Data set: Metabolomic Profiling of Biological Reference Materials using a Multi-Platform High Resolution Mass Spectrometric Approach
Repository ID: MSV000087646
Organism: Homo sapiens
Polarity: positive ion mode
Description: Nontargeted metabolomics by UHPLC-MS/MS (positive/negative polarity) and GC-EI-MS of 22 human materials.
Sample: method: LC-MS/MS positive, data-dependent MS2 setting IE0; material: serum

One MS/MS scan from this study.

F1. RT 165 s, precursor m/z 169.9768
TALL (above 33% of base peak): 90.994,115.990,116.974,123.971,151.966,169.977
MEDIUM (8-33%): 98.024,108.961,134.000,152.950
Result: Ion C4H6Cl2NO2+, likely [M+H]+ of C4H5Cl2NO2; structure open.
Fragment ions: 90.994: C3H4ClO+ | 108.961: C3H3Cl2+ | 115.990: C4H3ClNO+ | 123.971: C3H4Cl2N+ | 134.000: C4H5ClNO2+ | 151.966: C4H4Cl2NO+ | 152.950: C4H3Cl2O2+ | 169.977: precursor
Possible structures for C4H5Cl2NO2 [M+H]+ (probability): O=C1NC(O)C(Cl)C1Cl (in silico): 0.12 | other: 0.88
